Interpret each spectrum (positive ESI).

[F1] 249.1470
81.070 | 9 = C6H9+; 93.070 | 14 = C7H9+; 95.086 | 12 = C7H11+; 97.065 | 9 = C6H9O+; 99.044 | 12 = C5H7O2+; 105.070 | 18 = C8H9+; 107.086 | 14 = C8H11+; 109.065 | 21 = C7H9O+; 109.101 | 15 = C8H13+; 111.080 | 16 = C7H11O+; 119.085 | 17 = C9H11+; 121.065 | 17 = C8H9O+; 121.101 | 14; 123.080 | 13; 131.086 | 15 = C10H11+; 133.101 | 23 = C10H13+; 135.080 | 17; 145.101 | 21 = C11H13+; 147.080 | 9 = C10H11O+; 147.116 | 12 = C11H15+; 149.096 | 14 = C10H13O+; 151.111 | 9 = C10H15O+ loss of C5H6O2; 161.096 | 11 = C11H13O+ loss of C4H8O2; 161.132 | 9 = C12H17+ loss of C3H4O3; 163.112 | 28 = C11H15O+ loss of C4H6O2; 171.117 | 16 = C13H15+ loss of C2H6O3; 173.097 | 12 = C12H13O+ loss of C3H8O2; 173.132 | 9 = C13H17+ loss of C2H4O3; 175.111 | 9 = C12H15O+ loss of C3H6O2; 185.132 | 9 = C14H17+ loss of CH2O2 + H2O; 189.128 | 24 = C13H17O+ loss of C2H4O2; 191.107 | 27 = C12H15O2+ loss of C3H6O; 191.143 | 11 = C13H19O+ loss of C2H2O2; 205.122 | 10 = C13H17O2+ loss of C2H4O; 231.138 | 23 = C15H19O2+ loss of H2O; 249.147 | 100 = C15H21O3+ precursor
ID: Ion formula probably C15H21O3+. A better scan would help confirm this. (p = 0.88). tR 210 s.

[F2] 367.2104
80.024 | 5; 81.070 | 7 = C6H9+; 83.049 | 6 = C5H7O+; 85.065 | 5 = C5H9O+; 93.070 | 8 = C7H9+; 95.049 | 6 = C6H7O+; 95.086 | 7 = C7H11+; 97.065 | 5 = C6H9O+; 99.044 | 19 = C5H7O2+; 101.060 | 7 = C5H9O2+; 107.085 | 8 = C8H11+; 109.065 | 7 = C7H9O+; 111.081 | 4 = C7H11O+; 119.086 | 5 = C9H11+; 123.041 | 16; 123.080 | 9; 125.096 | 9; 131.086 | 4 = C10H11+; 133.101 | 6 = C10H13+; 135.081 | 5; 137.097 | 5 = C9H13O+; 145.101 | 6 = C11H13+; 147.081 | 4 = C10H11O+; 147.116 | 6 = C11H15+; 149.096 | 6 = C10H13O+; 163.112 | 5 = C11H15O+; 165.091 | 6 = C10H13O2+; 166.097 | 4; 167.106 | 4 = C10H15O2+; 225.110 | 14; 249.146 | 8; 267.157 | 29; 275.201 | 7 = C18H27O2+ loss of C2H4O4; 307.189 | 4 = C18H27O4+ loss of C2H4O2; 349.201 | 10 = C20H29O5+ loss of H2O; 367.210 | 100 = C20H31O6+ precursor
ID: Ion formula probably C20H31O6+. A better scan would help confirm this. (p = 0.86). tR 225 s.

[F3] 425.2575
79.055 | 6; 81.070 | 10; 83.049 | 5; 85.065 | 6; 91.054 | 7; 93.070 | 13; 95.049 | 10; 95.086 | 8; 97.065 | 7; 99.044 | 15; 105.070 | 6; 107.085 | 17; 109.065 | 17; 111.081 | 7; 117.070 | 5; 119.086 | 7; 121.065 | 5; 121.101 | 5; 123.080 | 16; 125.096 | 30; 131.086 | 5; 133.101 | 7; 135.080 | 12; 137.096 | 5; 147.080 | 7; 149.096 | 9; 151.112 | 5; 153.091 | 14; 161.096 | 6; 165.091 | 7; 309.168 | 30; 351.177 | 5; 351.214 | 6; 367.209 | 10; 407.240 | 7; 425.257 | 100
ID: Small ions: 151.112 C10H15O+, 149.096 C10H13O+, 137.096 C9H13O+, 133.101 C10H13+, 131.086 C10H11+, 121.065 C8H9O+, 119.086 C9H11+, 117.070 C9H9+, 111.081 C7H11O+, 109.065 C7H9O+, 107.085 C8H11+, 105.070 C8H9+, 99.044 C5H7O2+, 97.065 C6H9O+, 95.086 C7H11+, 95.049 C6H7O+, 93.070 C7H9+, 91.054 C7H7+, 85.065 C5H9O+, 83.049 C5H7O+, 81.070 C6H9+, 79.055 C6H7+. Possible markers: 91.054 (benzyl or tropylium). tR 210 s.

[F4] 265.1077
81.070 | 11 = C6H9+; 93.070 | 12 = C7H9+; 95.049 | 11 = C6H7O+; 95.085 | 13 = C7H11+; 99.044 | 24 = C5H7O2+; 107.086 | 20 = C8H11+; 109.065 | 14 = C7H9O+; 117.070 | 19 = C9H9+; 119.086 | 27 = C9H11+; 121.065 | 13 = C8H9O+; 121.101 | 46; 123.080 | 16; 131.085 | 15 = C10H11+; 135.081 | 15; 135.116 | 14 = C10H15+; 145.065 | 68 = C10H9O+; 145.101 | 14 = C11H13+; 147.080 | 12 = C10H11O+; 149.096 | 12 = C10H13O+; 159.117 | 15 = C12H15+; 161.096 | 20 = C11H13O+; 163.111 | 37 = C11H15O+; 173.060 | 100 = C11H9O2+ loss of C3H8O3; 181.123 | 31 = C11H17O2+ loss of C3O3; 187.075 | 12 = C12H11O2+ loss of C2H6O3; 187.112 | 15 = C13H15O+ loss of CH2O4; 189.091 | 13 = C12H13O2+ loss of C2H4O3; 190.062 | 38 = C11H10O3+•; 203.070 | 11 = C12H11O3+ loss of C2H6O2; 205.086 | 56 = C12H13O3+ loss of C2H4O2; 205.122 | 18; 207.101 | 15 = C12H15O3+ loss of C2H2O2; 217.086 | 56 = C13H13O3+ loss of CH4O2; 219.138 | 16; 229.122 | 14; 247.133 | 32
ID: Ion formula probably C14H17O5+. (p = 0.75). tR 219 s.

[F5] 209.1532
81.070 | 12 = C6H9+; 91.054 | 27 = C7H7+; 93.033 | 27 = C6H5O+; 93.070 | 36 = C7H9+; 95.049 | 18 = C6H7O+; 95.085 | 14 = C7H11+; 97.065 | 14 = C6H9O+; 99.044 | 12 = C5H7O2+; 103.054 | 13 = C8H7+; 105.070 | 10 = C8H9+; 106.041 | 61 = C7H6O+•; 107.085 | 20 = C8H11+; 109.065 | 13 = C7H9O+; 121.065 | 71 = C8H9O+ loss of C5H12O; 121.101 | 13; 123.080 | 29; 125.060 | 28 = C7H9O2+ loss of C6H12; 131.085 | 9 = C10H11+ loss of C3H10O2; 133.101 | 16 = C10H13+ loss of C3H8O2; 134.036 | 8; 135.080 | 20; 145.028 | 10; 145.101 | 9 = C11H13+ loss of C2H8O2; 149.060 | 100; 149.096 | 16 = C10H13O+ loss of C3H8O; 149.132 | 11 = C11H17+ loss of C2H4O2; 151.112 | 26 = C10H15O+ loss of C3H6O; 153.091 | 23 = C9H13O2+ loss of C4H8; 163.075 | 9; 163.111 | 11 = C11H15O+ loss of C2H6O; 173.133 | 11 = C13H17+ loss of 2 H2O; 177.054 | 38; 181.086 | 21; 191.070 | 9; 191.143 | 9 = C13H19O+ loss of H2O; 209.153 | 20 = C13H21O2+ precursor
ID: Composition C13H21O2+; not identified further. (p = 1.00). tR 227 s.

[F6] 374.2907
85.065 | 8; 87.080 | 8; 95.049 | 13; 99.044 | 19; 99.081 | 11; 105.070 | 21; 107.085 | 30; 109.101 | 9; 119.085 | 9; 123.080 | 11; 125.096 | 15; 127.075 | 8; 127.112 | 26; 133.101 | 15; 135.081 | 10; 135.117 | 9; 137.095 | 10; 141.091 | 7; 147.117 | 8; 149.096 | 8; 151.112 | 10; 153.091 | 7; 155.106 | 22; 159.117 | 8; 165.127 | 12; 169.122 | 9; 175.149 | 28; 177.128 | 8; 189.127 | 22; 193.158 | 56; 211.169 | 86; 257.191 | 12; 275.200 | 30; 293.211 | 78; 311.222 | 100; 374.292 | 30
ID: Formula candidates: C20H40NO5+ (score 0.70, explains 97%). If C20H40NO5+: main product ions: 311.222 C18H31O4+, 293.211 C18H29O3+, 275.200 C18H27O2+, 211.169 C13H23O2+, 193.158 C13H21O+, 189.127 C13H17O+, 177.128 C12H17O+, 175.149 C13H19+, 169.122 C10H17O2+, 165.127 C11H17O+, 159.117 C12H15+, 155.106 C9H15O2+, 153.091 C9H13O2+, 151.112 C10H15O+, 149.096 C10H13O+, 147.117 C11H15+, 141.091 C8H13O2+, 137.095 C9H13O+, 135.117 C10H15+, 133.101 C10H13+, 127.112 C8H15O+, 127.075 C7H11O2+, 119.085 C9H11+, 109.101 C8H13+, 107.085 C8H11+, 105.070 C8H9+, 99.081 C6H11O+, 99.044 C5H7O2+, 95.049 C6H7O+, 87.080 C5H11O+, 85.065 C5H9O+. tR 228 s.

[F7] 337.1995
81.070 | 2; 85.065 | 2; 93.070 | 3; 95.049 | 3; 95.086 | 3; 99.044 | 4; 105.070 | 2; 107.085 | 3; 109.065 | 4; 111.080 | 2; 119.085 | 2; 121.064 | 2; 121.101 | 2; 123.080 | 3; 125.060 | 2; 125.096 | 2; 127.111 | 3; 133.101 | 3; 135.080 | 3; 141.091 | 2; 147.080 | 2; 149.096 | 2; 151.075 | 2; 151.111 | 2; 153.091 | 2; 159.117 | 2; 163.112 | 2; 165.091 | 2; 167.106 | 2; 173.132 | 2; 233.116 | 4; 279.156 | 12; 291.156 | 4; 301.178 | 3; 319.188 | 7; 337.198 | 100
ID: Neutral losses: H2O to 319.188, 2 H2O to 301.178. Small ions: 173.132 C13H17+, 163.112 C11H15O+, 159.117 C12H15+, 141.091 C8H13O2+, 133.101 C10H13+, 125.060 C7H9O2+, 119.085 C9H11+, 107.085 C8H11+, 105.070 C8H9+, 99.044 C5H7O2+, 95.086 C7H11+, 93.070 C7H9+, 85.065 C5H9O+, 81.070 C6H9+. Formula candidates: C17H30NaO5+ (score 0.12, explains 100%). tR 218 s.

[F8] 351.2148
93.070 | 1 = C7H9+; 95.085 | 1 = C7H11+; 99.044 | 1 = C5H7O2+; 107.085 | 1 = C8H11+; 109.065 | 1 = C7H9O+; 111.080 | 1 = C7H11O+; 119.085 | 1 = C9H11+; 123.080 | 1; 125.059 | 1 = C7H9O2+; 125.096 | 1; 133.101 | 1 = C10H13+; 135.081 | 1; 139.076 | 1 = C8H11O2+; 145.101 | 1 = C11H13+; 147.116 | 1 = C11H15+; 149.096 | 1 = C10H13O+; 153.091 | 1 = C9H13O2+; 165.090 | 1; 167.068 | 1 = C7H12NaO3+; 167.106 | 1 = C10H15O2+; 183.101 | 1; 189.127 | 1; 195.101 | 1 = C11H15O3+; 207.136 | 1 = C11H20NaO2+; 235.094 | 13 = C11H16NaO4+; 251.125 | 2 = C12H20NaO4+; 263.162 | 1 = C14H24NaO3+ loss of C4H8O2; 277.105 | 2; 293.136 | 3 = C14H22NaO5+ loss of C4H10; 293.172 | 1 = C15H26NaO4+ loss of C3H6O; 333.169 | 1; 333.203 | 6 = C18H30NaO4+ loss of H2O; 351.214 | 100 = C18H32NaO5+ precursor
ID: Likely formula C18H32O5 ([M+Na]+, ion C18H32NaO5+). (p = 0.72). tR 206 s.

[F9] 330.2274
93.070 | 9 = C7H9+; 95.086 | 10 = C7H11+; 99.044 | 19 = C5H7O2+; 107.086 | 8 = C8H11+; 109.065 | 9 = C7H9O+; 111.081 | 9 = C7H11O+; 118.919 | 8; 121.101 | 7; 123.080 | 18; 125.096 | 14; 127.075 | 12 = C7H11O2+; 137.936 | 7; 139.076 | 11 = C8H11O2+; 140.908 | 8; 141.091 | 30 = C8H13O2+; 147.117 | 8 = C11H15+; 149.096 | 11 = C10H13O+; 151.076 | 10 = C9H11O2+; 153.090 | 10; 157.086 | 10 = C8H13O3+; 167.107 | 16 = C10H15O2+; 169.086 | 76 = C9H13O3+; 177.055 | 8 = C10H9O3+; 178.058 | 9; 189.127 | 7; 190.793 | 8; 195.101 | 8; 249.149 | 15 = C15H21O3+ loss of C2H11NO2; 259.171 | 7; 267.159 | 13 = C15H23O4+ loss of C2H9NO; 269.081 | 24; 277.179 | 14 = C17H25O3+ loss of 2 H2O + NH3; 295.158 | 8; 295.191 | 21 = C17H27O4+ loss of H2O + NH3; 313.164 | 20; 315.086 | 100
ID: Likely formula C17H28O5 ([M+NH4]+, ion C17H32NO5+). (p = 0.76). tR 217 s.

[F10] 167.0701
78.047 | 2 = C6H6+•; 79.054 | 3 = C6H7+ loss of C3H4O3; 81.070 | 4 = C6H9+ loss of C3H2O3; 83.049 | 1 = C5H7O+ loss of C4H4O2; 83.086 | 1 = C6H11+ loss of C3O3; 84.960 | 13; 85.065 | 1 = C5H9O+ loss of C4H2O2; 91.054 | 2 = C7H7+ loss of C2H4O3; 93.070 | 5 = C7H9+ loss of C2H2O3; 95.049 | 1 = C6H7O+ loss of C3H4O2; 95.086 | 3 = C7H11+ loss of C2O3; 97.065 | 2 = C6H9O+ loss of C3H2O2; 97.101 | 1; 102.970 | 2; 105.070 | 1 = C8H9+ loss of CH2O3; 106.041 | 2 = C7H6O+•; 107.049 | 1 = C7H7O+ loss of C2H4O2; 107.085 | 12; 109.065 | 7 = C7H9O+ loss of C2H2O2; 109.102 | 1; 111.080 | 1 = C7H11O+ loss of C2O2; 121.065 | 1 = C8H9O+ loss of CH2O2; 121.101 | 5; 123.044 | 8 = C7H7O2+ loss of C2H4O; 123.080 | 2; 124.052 | 4 = C7H8O2+•; 125.060 | 2 = C7H9O2+ loss of C2H2O; 125.096 | 3; 131.085 | 3; 139.111 | 1; 149.060 | 1 = C9H9O2+ loss of H2O; 149.096 | 8; 149.133 | 3; 151.039 | 1 = C8H7O3+ loss of CH4; 152.047 | 3 = C8H8O3+•; 167.070 | 100 = C9H11O3+ precursor
ID: Composition C9H11O3+; not identified further. May be an in-source fragment. (p = 1.00). tR 206 s.

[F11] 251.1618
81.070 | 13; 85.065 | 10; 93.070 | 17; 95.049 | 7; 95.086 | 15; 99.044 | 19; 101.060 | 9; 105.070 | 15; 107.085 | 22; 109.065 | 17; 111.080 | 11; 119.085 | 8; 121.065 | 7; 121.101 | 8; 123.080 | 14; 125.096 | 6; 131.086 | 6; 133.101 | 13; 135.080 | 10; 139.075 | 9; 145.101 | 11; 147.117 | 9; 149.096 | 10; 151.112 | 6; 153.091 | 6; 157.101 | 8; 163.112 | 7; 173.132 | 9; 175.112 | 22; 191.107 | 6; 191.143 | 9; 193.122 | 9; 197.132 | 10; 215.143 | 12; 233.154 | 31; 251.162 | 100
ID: Small ions: 173.132 C13H17+, 111.080 C7H11O+, 101.060 C5H9O2+, 99.044 C5H7O2+, 95.086 C7H11+, 85.065 C5H9O+, 81.070 C6H9+. tR 231 s.

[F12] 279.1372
79.054 | 5 = C6H7+; 81.070 | 6 = C6H9+; 91.054 | 3 = C7H7+; 95.049 | 3 = C6H7O+; 95.086 | 3 = C7H11+; 105.070 | 3 = C8H9+; 107.049 | 13 = C7H7O+; 107.085 | 5 = C8H11+; 109.028 | 4 = C6H5O2+; 109.065 | 6 = C7H9O+; 111.080 | 4 = C7H11O+; 115.054 | 4 = C9H7+; 116.062 | 5; 117.070 | 10 = C9H9+; 121.065 | 3 = C8H9O+; 123.044 | 6 = C7H7O2+; 129.070 | 5 = C10H9+; 131.049 | 10 = C9H7O+; 132.057 | 7 = C9H8O+•; 133.065 | 5 = C9H9O+; 135.080 | 13; 143.085 | 3 = C11H11+; 145.065 | 6 = C10H9O+; 145.101 | 3 = C11H13+; 157.101 | 4 = C12H13+; 170.109 | 3; 199.075 | 14 = C13H11O2+ loss of C6H8; 211.075 | 70 = C14H11O2+ loss of C5H8; 219.080 | 4 = C16H11O+ loss of C3H8O; 223.076 | 9 = C15H11O2+ loss of C4H8; 225.091 | 49 = C15H13O2+ loss of C4H6; 237.091 | 65 = C16H13O2+ loss of C3H6; 243.138 | 5; 251.106 | 6 = C17H15O2+ loss of C2H4; 261.148 | 5; 279.137 | 100 = C19H19O2+ precursor
ID: Likely formula C19H18O2 ([M+H]+, ion C19H19O2+). (p = 0.88). tR 207 s.
Possible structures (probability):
  Oc1ccc2cc1Oc1ccc(cc1)CCC=CC=CC2 as [M+H]+, p=0.30
  Oc1ccc2cc1Oc1ccc(cc1)CCC=CC(O)CC2 as [M+H-H2O]+, p=0.05
  none of these, p=0.65

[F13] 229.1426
81.070 | 20 = C6H9+; 83.049 | 7 = C5H7O+; 85.065 | 6 = C5H9O+; 91.047 | 5; 95.085 | 8 = C7H11+; 97.126 | 5; 99.044 | 6 = C5H7O2+; 99.081 | 36 = C6H11O+; 105.858 | 5; 109.065 | 5 = C7H9O+; 109.101 | 29 = C8H13+; 119.086 | 14 = C9H11+; 131.085 | 6 = C10H11+ loss of C2H10O4; 137.059 | 12; 137.095 | 6 = C9H13O+ loss of C3H8O3; 143.085 | 12 = C11H11+ loss of CH10O4; 143.107 | 100 = C8H15O2+ loss of C4H6O2; 145.101 | 12 = C11H13+ loss of CH8O4; 147.117 | 20 = C11H15+ loss of CH6O4; 157.101 | 8 = C12H13+ loss of H8O4; 159.117 | 16; 165.127 | 8 = C11H17O+ loss of CH2O2 + H2O; 169.102 | 12; 171.081 | 6; 171.116 | 9; 173.096 | 6; 183.117 | 12; 184.810 | 6; 187.112 | 15; 201.126 | 6; 211.111 | 12; 229.143 | 32 = C12H21O4+ precursor
ID: Ion formula probably C12H21O4+. (p = 0.62). tR 231 s.

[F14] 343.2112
81.034 | 11 = C5H5O+; 81.070 | 3; 83.049 | 4; 85.029 | 4 = C4H5O2+; 93.070 | 4; 95.049 | 4; 95.085 | 4; 97.065 | 8 = C6H9O+; 99.044 | 5 = C5H7O2+; 101.059 | 4 = C5H9O2+; 107.085 | 4 = C8H11+; 109.028 | 5 = C6H5O2+; 109.065 | 4 = C7H9O+; 111.080 | 7 = C7H11O+; 119.085 | 4; 121.101 | 5; 123.044 | 4; 123.117 | 3; 125.096 | 5; 137.060 | 6 = C8H9O2+; 139.075 | 5 = C8H11O2+; 140.047 | 8; 145.101 | 4; 155.070 | 7 = C8H11O3+; 163.075 | 5 = C10H11O2+; 163.112 | 10 = C11H15O+; 171.065 | 4 = C8H11O4+; 181.049 | 100 = C9H9O4+; 193.086 | 5; 209.117 | 4 = C12H17O3+; 221.118 | 5; 223.132 | 3; 289.180 | 5 = C18H25O3+ loss of 3 H2O; 307.190 | 10 = C18H27O4+ loss of 2 H2O; 325.092 | 7; 325.201 | 3
ID: Likely formula C18H30O6 ([M+H]+, ion C18H31O6+). (p = 0.81). tR 208 s.

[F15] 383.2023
80.023 | 8; 81.070 | 9 = C6H9+; 83.049 | 7 = C5H7O+; 93.070 | 7 = C7H9+; 95.049 | 9 = C6H7O+; 95.086 | 6 = C7H11+; 97.065 | 7 = C6H9O+; 99.044 | 18 = C5H7O2+; 101.059 | 7 = C5H9O2+; 107.085 | 8 = C8H11+; 109.065 | 7 = C7H9O+; 111.080 | 10 = C7H11O+; 123.042 | 70 = C5H8NaO2+; 123.080 | 9; 125.096 | 10; 133.101 | 7 = C10H13+; 135.080 | 9; 137.095 | 6 = C9H13O+; 139.075 | 7 = C8H11O2+; 149.096 | 8 = C10H13O+; 153.091 | 6 = C9H13O2+; 165.090 | 7; 167.068 | 14 = C7H12NaO3+; 195.101 | 6 = C11H15O3+; 207.100 | 5 = C10H16NaO3+; 225.110 | 13 = C10H18NaO4+; 249.146 | 9 = C13H22NaO3+; 251.125 | 27 = C12H20NaO4+; 265.141 | 12 = C13H22NaO4+; 267.121 | 7 = C12H20NaO5+; 290.211 | 6; 291.216 | 31 = C15H31O5+ loss of C3HNaO2; 293.137 | 8; 311.147 | 9; 365.192 | 16 = C18H30NaO6+ loss of H2O; 383.203 | 100 = C18H32NaO7+ precursor
ID: Ion formula probably C18H32NaO7+. (p = 0.61). tR 214 s.

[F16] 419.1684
93.070 | 17 = C7H9+; 95.049 | 26 = C6H7O+; 95.085 | 17 = C7H11+; 99.044 | 24 = C5H7O2+; 105.070 | 20 = C8H9+; 107.049 | 18 = C7H7O+; 107.086 | 23 = C8H11+; 109.065 | 20 = C7H9O+; 111.080 | 19 = C7H11O+; 119.086 | 18 = C9H11+; 121.065 | 20 = C8H9O+; 123.044 | 19 = C7H7O2+; 123.080 | 33; 125.096 | 21; 133.065 | 18 = C9H9O+; 137.060 | 16 = C8H9O2+; 145.064 | 18 = C10H9O+; 147.116 | 30 = C11H15+; 149.096 | 17 = C10H13O+; 161.059 | 20 = C10H9O2+; 167.070 | 100 = C9H11O3+; 168.074 | 17; 173.059 | 23 = C11H9O2+; 179.070 | 17 = C10H11O3+; 179.106 | 16 = C11H15O2+; 181.050 | 34 = C9H9O4+; 189.127 | 17 = C13H17O+; 191.071 | 17 = C11H11O3+; 205.086 | 28 = C12H13O3+; 207.136 | 16; 217.086 | 20 = C13H13O3+; 315.084 | 76; 330.110 | 80 = C18H18O6+•; 361.199 | 38; 369.135 | 19; 401.230 | 39
ID: [M+H]+ of C22H26O8; best candidate, uncertain: syringaresinol, COc1cc(C2OCC3C(c4cc(OC)c(O)c(OC)c4)OCC23)cc(OC)c1O. (p = 0.53). tR 219 s.
Possible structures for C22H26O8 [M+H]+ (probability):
  syringaresinol, COc1cc(C2OCC3C(c4cc(OC)c(O)c(OC)c4)OCC23)cc(OC)c1O, p=0.53
  none of these, p=0.47

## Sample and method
Study organism: Homo sapiens
Instrument: Q Exactive
Study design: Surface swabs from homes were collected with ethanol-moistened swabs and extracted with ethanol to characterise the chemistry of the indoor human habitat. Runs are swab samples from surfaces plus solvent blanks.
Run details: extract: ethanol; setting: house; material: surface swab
Data set: Homechem LCMS data
